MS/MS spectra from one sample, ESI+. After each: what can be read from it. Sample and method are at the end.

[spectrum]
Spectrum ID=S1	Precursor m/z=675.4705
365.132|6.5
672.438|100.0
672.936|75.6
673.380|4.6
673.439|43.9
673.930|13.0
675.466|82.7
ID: Ion formula probably C34H68NaO11+. RT = 490 s

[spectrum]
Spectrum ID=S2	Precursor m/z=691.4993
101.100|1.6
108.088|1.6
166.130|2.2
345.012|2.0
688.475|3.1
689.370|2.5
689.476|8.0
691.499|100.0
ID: Ion formula probably C36H72N2O8P+. This scan alone may not settle the call. RT = 490 s

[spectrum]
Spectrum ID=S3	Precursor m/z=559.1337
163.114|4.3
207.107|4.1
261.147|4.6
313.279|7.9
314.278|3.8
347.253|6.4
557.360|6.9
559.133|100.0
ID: Reads as siloxane background ion. This scan alone may not settle the call. RT = 499 s

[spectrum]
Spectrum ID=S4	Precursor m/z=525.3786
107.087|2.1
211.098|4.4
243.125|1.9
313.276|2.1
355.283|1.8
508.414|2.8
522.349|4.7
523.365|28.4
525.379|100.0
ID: Likely formula C28H54O7 ([M+Na]+, ion C28H54NaO7+). RT = 502 s

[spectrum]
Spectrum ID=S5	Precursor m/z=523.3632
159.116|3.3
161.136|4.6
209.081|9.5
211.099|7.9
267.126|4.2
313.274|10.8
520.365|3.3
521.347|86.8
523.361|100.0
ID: Ion formula probably C28H52NaO7+. RT = 504 s

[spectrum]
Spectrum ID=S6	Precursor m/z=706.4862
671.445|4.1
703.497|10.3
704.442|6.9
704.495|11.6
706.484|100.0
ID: Ion formula probably C40H69NO7P+. This scan alone may not settle the call. RT = 513 s

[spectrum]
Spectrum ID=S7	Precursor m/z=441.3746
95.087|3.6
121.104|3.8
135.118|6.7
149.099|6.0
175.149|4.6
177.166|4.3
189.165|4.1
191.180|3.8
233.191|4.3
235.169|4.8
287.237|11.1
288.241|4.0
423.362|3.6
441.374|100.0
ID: [M+H]+ of C30H48O2, probably 11-oxo-alpha-amyrin, CC1CCC2(C)CCC3(C)C(=CC(=O)C4C5(C)CCC(O)C(C)(C)C5CCC43C)C2C1C. Likely class: Prenol lipids. RT = 527 s.
Ranked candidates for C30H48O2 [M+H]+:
11-oxo-alpha-amyrin, CC1CCC2(C)CCC3(C)C(=CC(=O)C4C5(C)CCC(O)C(C)(C)C5CCC43C)C2C1C: 71%
11-oxo-beta-amyrin, CC1(C)CCC2(C)CCC3(C)C(=CC(=O)C4C5(C)CCC(O)C(C)(C)C5CCC43C)C2C1: 16%
none of these: 13%
Fragment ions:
m/z 95.087 C7H11+
m/z 135.118 C10H15+
m/z 175.149 C13H19+
m/z 177.166 C13H21+
m/z 189.165 C14H21+
m/z 191.180 C14H23+
m/z 233.191 C16H25O+
m/z 235.169 C15H23O2+
m/z 287.237 C20H31O+ loss of C10H18O
m/z 423.362 C30H47O+ loss of H2O
m/z 441.374 C30H49O2+ precursor

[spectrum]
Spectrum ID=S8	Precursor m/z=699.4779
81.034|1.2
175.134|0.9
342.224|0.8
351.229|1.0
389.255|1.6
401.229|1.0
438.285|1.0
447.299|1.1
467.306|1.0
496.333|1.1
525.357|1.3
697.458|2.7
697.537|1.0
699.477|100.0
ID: Ion formula probably C38H69NO8P+. The selected precursor is its M+1 isotope peak. RT = 532 s

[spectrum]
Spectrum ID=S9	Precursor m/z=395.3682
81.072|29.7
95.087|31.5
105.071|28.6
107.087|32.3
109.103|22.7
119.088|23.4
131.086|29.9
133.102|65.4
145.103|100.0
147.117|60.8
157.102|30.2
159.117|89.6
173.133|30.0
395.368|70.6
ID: Likely formula C29H50O2 ([M+H-2H2O]+, ion C29H47+). Likely class: Steroids and steroid derivatives. RT = 545 s.
Fragment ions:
m/z 81.072 C6H9+
m/z 95.087 C7H11+
m/z 105.071 C8H9+
m/z 107.087 C8H11+
m/z 109.103 C8H13+
m/z 119.088 C9H11+
m/z 131.086 C10H11+
m/z 133.102 C10H13+
m/z 145.103 C11H13+
m/z 147.117 C11H15+
m/z 157.102 C12H13+
m/z 159.117 C12H15+
m/z 173.133 C13H17+
m/z 395.368 C29H47+ precursor

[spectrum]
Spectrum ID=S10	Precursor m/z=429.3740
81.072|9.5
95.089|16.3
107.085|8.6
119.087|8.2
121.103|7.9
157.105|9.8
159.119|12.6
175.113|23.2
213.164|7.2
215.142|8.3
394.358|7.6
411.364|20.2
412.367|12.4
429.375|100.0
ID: [M+H]+ of C29H48O2; a weak lead is CCC(CCC(C)C1CCC2C3C(=O)C=C4CC(O)CCC4(C)C3CCC12C)C(C)C or something close to it. Likely class: Steroids and steroid derivatives. RT = 556 s.
Ranked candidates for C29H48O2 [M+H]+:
CCC(CCC(C)C1CCC2C3C(=O)C=C4CC(O)CCC4(C)C3CCC12C)C(C)C: 24%
6alpha-hydroxystigmast-4-en-3-one, CCC(CCC(C)C1CCC2C3CC(O)C4=CC(=O)CCC4(C)C3CCC12C)C(C)C: 10%
CCC(CCC(C)C1CCC2C3C(C=O)=C4CC(O)CCC4(C)C3CCC12C)C(C)C: 5%
none of these: 61%
Fragment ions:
m/z 107.085 C8H11+
m/z 119.087 C9H11+
m/z 121.103 C9H13+
m/z 175.113 C12H15O+
m/z 213.164 C16H21+
m/z 215.142 C15H19O+
m/z 411.364 C29H47O+ loss of H2O
m/z 429.375 C29H49O2+ precursor

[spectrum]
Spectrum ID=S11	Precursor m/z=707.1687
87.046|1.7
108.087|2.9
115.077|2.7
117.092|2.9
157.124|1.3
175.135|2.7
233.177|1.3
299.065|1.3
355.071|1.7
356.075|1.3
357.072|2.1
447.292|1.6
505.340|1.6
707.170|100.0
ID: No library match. No formula scored well. By mass alone: 87.046 C4H7O2+. RT = 565 s

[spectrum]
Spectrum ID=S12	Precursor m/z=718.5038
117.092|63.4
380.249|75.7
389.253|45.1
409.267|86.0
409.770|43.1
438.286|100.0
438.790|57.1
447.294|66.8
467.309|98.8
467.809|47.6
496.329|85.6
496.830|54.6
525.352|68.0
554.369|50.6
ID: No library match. Formula candidates: C38H73NO9P+ (69% of fragment height). RT = 565 s

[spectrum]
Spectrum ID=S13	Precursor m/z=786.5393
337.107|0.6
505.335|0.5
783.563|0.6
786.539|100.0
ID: Ion formula probably C42H77NO10P+. This scan alone may not settle the call. RT = 571 s

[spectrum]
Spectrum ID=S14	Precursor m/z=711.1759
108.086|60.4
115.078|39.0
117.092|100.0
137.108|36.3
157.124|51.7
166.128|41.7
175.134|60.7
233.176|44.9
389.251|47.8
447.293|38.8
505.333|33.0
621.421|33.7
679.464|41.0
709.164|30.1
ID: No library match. No formula scored well. RT = 572 s

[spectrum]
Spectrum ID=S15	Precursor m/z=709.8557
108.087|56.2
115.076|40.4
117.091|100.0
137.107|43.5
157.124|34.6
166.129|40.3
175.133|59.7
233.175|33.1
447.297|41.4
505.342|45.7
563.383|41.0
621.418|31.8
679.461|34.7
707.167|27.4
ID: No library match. No formula scored well. By mass alone: 157.124 C9H17O2+. RT = 579 s

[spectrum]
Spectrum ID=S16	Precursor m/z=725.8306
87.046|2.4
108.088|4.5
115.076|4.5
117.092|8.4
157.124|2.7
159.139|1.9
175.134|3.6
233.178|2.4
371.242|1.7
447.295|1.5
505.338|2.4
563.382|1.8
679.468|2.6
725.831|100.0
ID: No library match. No formula scored well. By mass alone: 157.124 C9H17O2+, 87.046 C4H7O2+. RT = 599 s

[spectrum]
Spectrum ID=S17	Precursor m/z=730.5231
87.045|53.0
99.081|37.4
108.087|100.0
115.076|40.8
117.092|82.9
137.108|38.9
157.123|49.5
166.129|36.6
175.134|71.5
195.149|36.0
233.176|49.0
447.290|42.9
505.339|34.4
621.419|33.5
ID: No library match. No formula scored well. By mass alone: 137.108 C8H13N2+, 87.045 C4H7O2+. RT = 612 s

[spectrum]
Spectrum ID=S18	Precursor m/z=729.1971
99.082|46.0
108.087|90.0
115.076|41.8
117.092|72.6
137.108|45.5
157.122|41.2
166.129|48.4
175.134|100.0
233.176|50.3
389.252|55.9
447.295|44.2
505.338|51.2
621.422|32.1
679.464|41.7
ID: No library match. No formula scored well. By mass alone: 137.108 C8H13N2+. RT = 621 s

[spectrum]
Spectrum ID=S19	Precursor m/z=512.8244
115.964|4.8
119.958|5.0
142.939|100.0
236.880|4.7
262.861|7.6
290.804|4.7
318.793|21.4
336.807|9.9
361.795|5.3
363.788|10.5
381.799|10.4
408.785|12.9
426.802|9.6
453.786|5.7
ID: Reads as inorganic or metal-containing ion. RT = 622 s

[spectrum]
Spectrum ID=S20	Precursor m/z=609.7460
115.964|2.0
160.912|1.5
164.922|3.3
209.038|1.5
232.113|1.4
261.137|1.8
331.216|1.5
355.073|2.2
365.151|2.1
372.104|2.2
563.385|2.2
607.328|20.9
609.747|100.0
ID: Reads as siloxane background ion. This scan alone may not settle the call. RT = 624 s

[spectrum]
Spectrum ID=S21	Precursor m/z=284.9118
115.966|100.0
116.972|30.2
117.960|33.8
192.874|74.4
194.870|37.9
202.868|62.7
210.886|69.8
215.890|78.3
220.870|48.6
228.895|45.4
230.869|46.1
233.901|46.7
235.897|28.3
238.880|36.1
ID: Reads as inorganic or metal-containing ion. RT = 626 s

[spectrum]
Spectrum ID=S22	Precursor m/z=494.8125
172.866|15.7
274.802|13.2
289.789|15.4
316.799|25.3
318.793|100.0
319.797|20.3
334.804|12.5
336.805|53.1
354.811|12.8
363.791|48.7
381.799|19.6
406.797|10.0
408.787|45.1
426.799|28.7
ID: Reads as inorganic or metal-containing ion. RT = 629 s

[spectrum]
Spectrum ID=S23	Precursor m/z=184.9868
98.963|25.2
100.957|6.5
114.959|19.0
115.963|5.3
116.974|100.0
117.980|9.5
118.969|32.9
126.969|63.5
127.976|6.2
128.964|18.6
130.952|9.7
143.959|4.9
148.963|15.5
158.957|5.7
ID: Reads as inorganic or metal-containing ion. RT = 650 s

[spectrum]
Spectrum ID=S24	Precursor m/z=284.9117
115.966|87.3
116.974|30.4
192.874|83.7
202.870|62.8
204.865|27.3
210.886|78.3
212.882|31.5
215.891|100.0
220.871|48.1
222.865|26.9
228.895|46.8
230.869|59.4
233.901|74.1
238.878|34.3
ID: Reads as inorganic or metal-containing ion. RT = 657 s

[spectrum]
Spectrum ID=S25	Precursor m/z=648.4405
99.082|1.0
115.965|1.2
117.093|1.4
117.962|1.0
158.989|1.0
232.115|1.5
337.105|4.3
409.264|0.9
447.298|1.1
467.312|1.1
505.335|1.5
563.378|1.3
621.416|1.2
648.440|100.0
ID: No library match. No formula scored well. By mass alone: 117.093 C6H13O2+. RT = 660 s

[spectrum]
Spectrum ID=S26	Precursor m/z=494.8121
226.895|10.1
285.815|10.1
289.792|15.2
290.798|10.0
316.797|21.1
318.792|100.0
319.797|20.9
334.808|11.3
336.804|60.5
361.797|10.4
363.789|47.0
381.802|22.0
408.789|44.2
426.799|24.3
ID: Reads as inorganic or metal-containing ion. RT = 660 s

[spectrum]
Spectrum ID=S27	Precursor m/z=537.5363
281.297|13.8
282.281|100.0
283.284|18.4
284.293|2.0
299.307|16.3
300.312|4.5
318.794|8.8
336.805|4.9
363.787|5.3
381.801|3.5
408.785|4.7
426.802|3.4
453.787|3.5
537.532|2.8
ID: [M+H]+ of C34H68N2O2; a weak lead is N-[2-(hexadecanoylamino)ethyl]hexadecanamide, CCCCCCCCCCCCCCCC(=O)NCCNC(=O)CCCCCCCCCCCCCCC or something close to it. Likely class: Fatty Acyls. RT = 676 s.
Ranked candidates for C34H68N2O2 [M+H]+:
N-[2-(hexadecanoylamino)ethyl]hexadecanamide, CCCCCCCCCCCCCCCC(=O)NCCNC(=O)CCCCCCCCCCCCCCC: 66%
none of these: 34%
Fragment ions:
m/z 281.297 C18H37N2+
m/z 282.281 C18H36NO+
m/z 299.307 C18H39N2O+
m/z 537.532 C34H69N2O2+ precursor

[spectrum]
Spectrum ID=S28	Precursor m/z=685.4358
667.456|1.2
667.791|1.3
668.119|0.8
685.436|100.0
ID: Ion formula probably C42H63NaO4P+. This ion alone may not settle the call. RT = 679 s

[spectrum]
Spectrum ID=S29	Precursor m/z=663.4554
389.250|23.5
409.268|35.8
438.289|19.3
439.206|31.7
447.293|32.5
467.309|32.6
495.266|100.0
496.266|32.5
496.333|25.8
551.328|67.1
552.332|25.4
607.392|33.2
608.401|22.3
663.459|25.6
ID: Tentatively Tris(2,4-di-tert-butylphenyl)phosphate, CC(C)(C)c1ccc(OP(=O)(Oc2ccc(C(C)(C)C)cc2C(C)(C)C)Oc2ccc(C(C)(C)C)cc2C(C)(C)C)c(C(C)(C)C)c1 (C42H63O4P, [M+H]+). RT = 680 s.
Ranked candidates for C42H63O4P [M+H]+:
Tris(2,4-di-tert-butylphenyl)phosphate, CC(C)(C)c1ccc(OP(=O)(Oc2ccc(C(C)(C)C)cc2C(C)(C)C)Oc2ccc(C(C)(C)C)cc2C(C)(C)C)c(C(C)(C)C)c1: 55%
tris(2,6-ditert-butylphenyl) phosphate, CC(C)(C)c1cccc(C(C)(C)C)c1OP(=O)(Oc1c(C(C)(C)C)cccc1C(C)(C)C)Oc1c(C(C)(C)C)cccc1C(C)(C)C: 6%
tris(3,5-ditert-butylphenyl) phosphate, CC(C)(C)c1cc(OP(=O)(Oc2cc(C(C)(C)C)cc(C(C)(C)C)c2)Oc2cc(C(C)(C)C)cc(C(C)(C)C)c2)cc(C(C)(C)C)c1: 4%
none of these: 35%
Fragment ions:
m/z 439.206 C26H32O4P+
m/z 495.266 C30H40O4P+ loss of C12H24
m/z 551.328 C34H48O4P+ loss of C8H16
m/z 607.392 C38H56O4P+ loss of C4H8
m/z 663.459 C42H64O4P+ precursor

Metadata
Source: Homo sapiens
Acquired on: maXis
Method: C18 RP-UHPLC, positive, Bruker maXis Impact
Treatment: before probiotic supplement
Material: rectal swab
Clinical group: pregnant
Study: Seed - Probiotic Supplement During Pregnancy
